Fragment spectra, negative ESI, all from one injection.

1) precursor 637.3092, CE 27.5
[59.0126,29],[61.9872,5],[71.0127,11],[72.9919,4],[75.0076,9],[85.0284,10],[87.0079,3],[89.0234,4],[99.0077,6],[113.0236,10],[185.1179,7] (C10H17O3-),[249.0617,5] (C9H13O8-),[268.0382,19] (C15H8O5-•),[269.0439,4],[283.0617,40] (C16H11O5-),[284.0653,4],[325.2392,6] (C19H33O4-),[327.2183,30] (C18H31O5-),[329.2345,4] (C18H33O5-),[389.2530,4],[593.3196,3] (C28H49O13-),[637.3091,100] (precursor)
Result: Ion formula probably C29H49O15-.

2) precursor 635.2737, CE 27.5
[59.0127,15],[96.9591,8],[134.0604,8],[140.0707,9],[146.0609,11] (C9H8NO-),[226.1237,12] (C15H16NO-),[227.0826,29] (C13H11N2O2-),[240.0906,8],[241.0985,50] (C14H13N2O2-),[242.1048,11],[255.1144,29] (C15H15N2O2-),[269.1301,42] (C16H17N2O2-),[271.1457,7] (C16H19N2O2-),[273.1240,7] (C15H17N2O3-),[301.1201,7] (C16H17N2O4-),[303.1360,13] (C16H19N2O4-),[313.1201,9] (C17H17N2O4-),[453.1930,9],[575.2513,20] (C31H35N4O7-),[617.2628,100] (C33H37N4O8-),[618.2664,20],[635.2734,75] (precursor)
Result: Ion formula probably C33H39N4O9-.

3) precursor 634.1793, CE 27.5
[107.0127,8],[125.0238,5] (C6H5O3-),[137.0237,26] (C7H5O3-),[151.0031,18],[163.0271,14] (C8H5NO3-•),[164.0347,15] (C8H6NO3-),[227.0349,6] (C13H7O4-),[256.0382,9],[257.0457,12] (C14H9O5-),[269.0460,6] (C15H9O5-),[271.0616,7] (C15H11O5-),[281.0467,10] (C16H9O5-),[284.0327,43] (C15H8O6-•),[285.0410,97] (C15H9O6-),[286.0444,7],[308.0533,10] (C14H12O8-•),[326.0654,8],[472.1472,32] (C20H26NO12-),[593.1528,28] (C27H29O15-),[606.1842,8] (C28H32NO14-),[616.1682,7] (C29H30NO14-),[634.1787,100] (precursor)
Result: Ion formula probably C29H32NO15-.

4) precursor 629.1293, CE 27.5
[59.0127,5],[71.0126,3],[85.0284,3],[88.9870,8],[133.0288,10] (C8H5O2-),[175.0032,4],[267.0298,2],[284.0342,4],[285.0413,7] (C15H9O6-),[297.0410,14] (C16H9O6-),[298.0487,10] (C16H10O6-•),[299.0563,12] (C16H11O6-),[309.0412,55] (C17H9O6-),[310.0440,6],[311.0574,3],[327.0515,69] (C17H11O7-),[328.0542,7],[357.0622,26] (C18H13O8-),[429.0836,10] (C21H17O10-),[473.1091,13],[593.1523,100] (C27H29O15-),[594.1548,13]
Result: [M+Cl]- of C27H30O15; a weak lead is Orientin 2''-O-rhamnoside, CC1OC(OC2C(c3c(O)cc(O)c4c(=O)cc(-c5ccc(O)c(O)c5)oc34)OC(CO)C(O)C2O)C(O)C(O)C1O or something close to it.
Possible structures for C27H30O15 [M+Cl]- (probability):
- 0.40 Orientin 2''-O-rhamnoside, CC1OC(OC2C(c3c(O)cc(O)c4c(=O)cc(-c5ccc(O)c(O)c5)oc34)OC(CO)C(O)C2O)C(O)C(O)C1O
- 0.05 2''-O-rhamnosylisoorietin, CC1OC(OC2C(c3c(O)cc4oc(-c5ccc(O)c(O)c5)cc(=O)c4c3O)OC(CO)C(O)C2O)C(O)C(O)C1O
- 0.55 other

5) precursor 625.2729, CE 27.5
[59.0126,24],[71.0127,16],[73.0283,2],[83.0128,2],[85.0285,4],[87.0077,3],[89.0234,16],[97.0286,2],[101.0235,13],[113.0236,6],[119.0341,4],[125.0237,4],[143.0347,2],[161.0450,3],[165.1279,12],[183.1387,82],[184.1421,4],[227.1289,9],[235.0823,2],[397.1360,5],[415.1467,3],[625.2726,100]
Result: Ranked ion formulas (unconfirmed): C28H41N4O12- 0.23.

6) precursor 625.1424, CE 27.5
[59.0126,5],[71.0127,4],[89.0235,4],[101.0235,3],[151.0031,5],[164.0110,2],[178.9981,7],[214.0272,5],[242.0218,6],[243.0300,3],[259.0251,5] (C13H7O6-),[270.0179,6],[271.0254,35],[272.0278,3],[287.0202,19],[288.0254,2],[300.0284,2],[316.0230,86] (C15H8O8-•),[317.0286,14],[493.2294,2],[625.1423,100] (precursor)
Result: [M-H]- of C27H30O17; a weak lead is myricetin 3-O-[beta-glucosyl-(1->2)-rhamnoside], CC1OC(Oc2c(-c3cc(O)c(O)c(O)c3)oc3cc(O)cc(O)c3c2=O)C(OC2OC(CO)C(O)C(O)C2O)C(O)C1O or something close to it.
Possible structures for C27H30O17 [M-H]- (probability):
- 0.23 myricetin 3-O-[beta-glucosyl-(1->2)-rhamnoside], CC1OC(Oc2c(-c3cc(O)c(O)c(O)c3)oc3cc(O)cc(O)c3c2=O)C(OC2OC(CO)C(O)C(O)C2O)C(O)C1O
- 0.13 myricetin-3-rutinoside, CC1OC(OCC2OC(Oc3c(-c4cc(O)c(O)c(O)c4)oc4cc(O)cc(O)c4c3=O)C(O)C(O)C2O)C(O)C(O)C1O
- 0.05 CC1OC(Oc2c(-c3cc(O)c(O)c(O)c3)oc3cc(O)cc(O)c3c2=O)C(O)C(OC2OC(CO)C(O)C(O)C2O)C1O
- 0.59 other

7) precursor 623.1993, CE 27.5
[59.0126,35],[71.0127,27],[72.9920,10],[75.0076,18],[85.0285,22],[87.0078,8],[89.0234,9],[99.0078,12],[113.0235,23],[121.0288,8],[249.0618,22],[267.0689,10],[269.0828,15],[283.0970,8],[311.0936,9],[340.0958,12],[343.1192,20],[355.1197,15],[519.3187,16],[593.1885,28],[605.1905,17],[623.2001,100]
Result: Neutral losses: H2O to 605.1905, CH2O to 593.1885. Ranked ion formulas (unconfirmed): C28H33F2N4O8S- 0.80; C30H31N4O11- 0.20. Top candidate: [M-H]- of C28H34F2N4O8S. Assuming C28H33F2N4O8S-: assigned ions: 605.1905 C28H31F2N4O7S-, 593.1885 C27H31F2N4O7S-, 121.0288 C7H5O2-.

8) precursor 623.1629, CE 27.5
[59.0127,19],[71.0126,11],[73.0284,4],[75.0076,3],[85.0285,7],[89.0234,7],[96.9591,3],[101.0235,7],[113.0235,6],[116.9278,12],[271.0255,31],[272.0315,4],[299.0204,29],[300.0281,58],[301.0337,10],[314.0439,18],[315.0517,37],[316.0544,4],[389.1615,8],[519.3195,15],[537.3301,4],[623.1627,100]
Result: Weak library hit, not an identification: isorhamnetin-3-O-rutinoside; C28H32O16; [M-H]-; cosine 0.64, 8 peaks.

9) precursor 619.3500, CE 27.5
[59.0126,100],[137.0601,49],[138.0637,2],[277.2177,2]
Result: Ranked ion formulas (unconfirmed): C35H47N4O6- 0.08.

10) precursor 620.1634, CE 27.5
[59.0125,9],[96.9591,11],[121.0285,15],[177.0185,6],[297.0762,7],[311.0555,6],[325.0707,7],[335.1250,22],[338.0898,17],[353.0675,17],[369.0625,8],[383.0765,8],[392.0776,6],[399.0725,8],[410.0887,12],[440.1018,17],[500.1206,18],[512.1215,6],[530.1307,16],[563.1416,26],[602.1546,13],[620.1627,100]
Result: Neutral losses: H2O to 602.1546, C6H12O6 to 440.1018.

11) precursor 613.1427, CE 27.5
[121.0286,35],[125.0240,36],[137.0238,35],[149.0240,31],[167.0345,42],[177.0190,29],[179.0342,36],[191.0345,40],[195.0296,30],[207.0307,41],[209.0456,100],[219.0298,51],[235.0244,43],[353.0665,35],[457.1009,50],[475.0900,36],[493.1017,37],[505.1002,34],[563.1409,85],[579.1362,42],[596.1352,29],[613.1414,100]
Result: Ranked ion formulas (unconfirmed): C27H25N4O13- 0.28.

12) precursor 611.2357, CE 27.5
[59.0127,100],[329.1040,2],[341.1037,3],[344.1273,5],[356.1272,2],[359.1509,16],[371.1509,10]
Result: Ion formula probably C29H39O14-.

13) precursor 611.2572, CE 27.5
[59.0126,91],[71.0127,39],[72.9918,4],[85.0286,10],[89.0233,30],[99.0441,29],[101.0235,19],[113.0235,13],[119.0342,11] (C4H7O4-),[165.1280,4] (C11H17O-),[189.1283,8] (C13H17O-),[207.1389,50] (C13H19O2-),[209.1180,27] (C12H17O3-),[225.1494,6] (C13H21O3-),[251.1291,75] (C14H19O4-),[269.1399,54] (C14H21O5-),[270.1431,5],[431.1930,86] (C20H31O10-),[432.1946,8],[449.2036,87] (C20H33O11-),[450.2093,10],[611.2567,100] (precursor)
Result: Likely formula C26H44O16 ([M-H]-, ion C26H43O16-).

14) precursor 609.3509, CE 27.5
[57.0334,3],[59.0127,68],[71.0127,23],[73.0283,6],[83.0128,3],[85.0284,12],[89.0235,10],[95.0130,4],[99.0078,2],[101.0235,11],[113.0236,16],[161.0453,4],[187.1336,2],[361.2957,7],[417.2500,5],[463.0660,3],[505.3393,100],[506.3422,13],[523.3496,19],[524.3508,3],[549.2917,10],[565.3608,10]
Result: Ranked ion formulas (unconfirmed): C30H49N4O9- 0.11.

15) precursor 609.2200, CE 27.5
[59.0126,53],[61.9872,9],[71.0127,41],[73.0283,4],[85.0283,9],[88.9869,5],[89.0233,38],[101.0234,12],[113.0235,8],[125.0237,15] (C6H5O3-),[131.0343,12] (C5H7O4-),[149.0449,17] (C5H9O5-),[191.0562,5] (C7H11O6-),[197.0605,8] (C13H9O2-),[233.0677,4],[239.0713,20] (C15H11O3-),[240.0791,44],[255.1030,100] (C16H15O3-),[256.1066,7],[293.0883,40] (C11H17O9-),[300.0274,4],[488.3316,4]
Result: Ion formula probably C30H33N4O10-.

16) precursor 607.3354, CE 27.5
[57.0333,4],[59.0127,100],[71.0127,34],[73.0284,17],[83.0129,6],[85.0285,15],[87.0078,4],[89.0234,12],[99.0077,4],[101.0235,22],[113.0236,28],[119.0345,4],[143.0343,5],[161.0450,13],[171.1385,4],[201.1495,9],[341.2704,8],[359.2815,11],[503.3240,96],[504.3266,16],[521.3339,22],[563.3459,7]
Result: Ranked ion formulas (unconfirmed): C30H47N4O9- 0.08.

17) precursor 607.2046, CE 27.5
[59.0126,63],[71.0127,26],[73.0284,9],[85.0284,12],[101.0233,17],[113.0237,9] (C5H5O3-),[281.0822,11] (C17H13O4-),[314.1174,11] (C18H18O5-•),[326.1167,11] (C19H18O5-•),[329.1404,15] (C19H21O5-),[341.1404,12] (C20H21O5-),[458.1599,10] (C24H26O9-•),[473.1846,28],[476.1703,13] (C24H28O10-•),[485.1829,35] (C26H29O9-),[491.1935,35] (C25H31O10-),[503.1947,37] (C26H31O10-),[503.3216,19],[533.2042,100] (C27H33O11-),[534.2080,18],[545.2042,56] (C28H33O11-),[546.2079,12]
Result: Likely formula C29H36O14 ([M-H]-, ion C29H35O14-).

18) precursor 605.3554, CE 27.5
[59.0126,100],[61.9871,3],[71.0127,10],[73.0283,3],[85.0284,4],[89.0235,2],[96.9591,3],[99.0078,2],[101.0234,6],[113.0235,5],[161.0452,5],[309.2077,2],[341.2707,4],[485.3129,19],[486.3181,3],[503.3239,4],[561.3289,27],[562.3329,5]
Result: Ranked ion formulas (unconfirmed): C31H49N4O8- 0.21.

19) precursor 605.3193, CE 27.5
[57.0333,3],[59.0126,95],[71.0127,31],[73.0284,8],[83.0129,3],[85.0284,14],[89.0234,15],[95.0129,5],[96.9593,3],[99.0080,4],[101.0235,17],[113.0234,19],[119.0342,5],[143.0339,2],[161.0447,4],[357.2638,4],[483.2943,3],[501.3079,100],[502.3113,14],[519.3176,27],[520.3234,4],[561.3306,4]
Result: Ranked ion formulas (unconfirmed): C30H45N4O9- 0.11.

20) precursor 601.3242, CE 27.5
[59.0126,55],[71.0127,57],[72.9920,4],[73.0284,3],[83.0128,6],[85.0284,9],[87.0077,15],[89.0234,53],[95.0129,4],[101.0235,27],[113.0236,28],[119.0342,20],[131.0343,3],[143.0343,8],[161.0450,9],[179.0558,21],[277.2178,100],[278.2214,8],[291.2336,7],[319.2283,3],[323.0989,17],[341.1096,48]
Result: Neutral losses: C12H20O10 to 277.2178. Ranked ion formulas (unconfirmed): C31H45N4O8- 0.13.

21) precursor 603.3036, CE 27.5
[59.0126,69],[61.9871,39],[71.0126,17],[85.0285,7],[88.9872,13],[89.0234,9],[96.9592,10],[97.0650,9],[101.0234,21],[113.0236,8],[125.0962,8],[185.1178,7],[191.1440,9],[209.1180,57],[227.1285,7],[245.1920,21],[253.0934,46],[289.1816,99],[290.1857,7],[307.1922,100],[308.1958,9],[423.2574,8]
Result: Ranked ion formulas (unconfirmed): C30H43N4O9- 0.17.

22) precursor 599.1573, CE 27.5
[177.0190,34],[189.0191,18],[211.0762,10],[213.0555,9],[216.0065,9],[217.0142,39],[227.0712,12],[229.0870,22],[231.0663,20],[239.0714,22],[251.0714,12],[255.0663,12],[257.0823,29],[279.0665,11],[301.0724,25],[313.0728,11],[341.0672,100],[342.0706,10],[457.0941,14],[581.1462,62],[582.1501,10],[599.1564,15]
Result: Neutral losses: H2O to 581.1462. Ranked ion formulas (unconfirmed): C33H27O11- 0.60. Assuming C33H27O11-: assigned ions: 581.1462 C33H25O10-, 457.0941 C26H17O8-, 341.0672 C18H13O7-, 313.0728 C17H13O6-, 301.0724 C16H13O6-, 279.0665 C17H11O4-, 257.0823 C15H13O4-, 255.0663 C15H11O4-, 251.0714 C16H11O3-, 239.0714 C15H11O3-, 231.0663 C13H11O4-, 229.0870 C14H13O3-, 227.0712 C14H11O3-, 213.0555 C13H9O3-, 211.0762 C14H11O2-, 177.0190 C9H5O4-.

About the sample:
Organism listed for the study: Lespedeza thunbergii subsp. Formosa
Instrument: Q Exactive
Data set: Reference metabolome of Lespedeza thunbergii subsp. Formosa, several tissues, redundant spectra removed
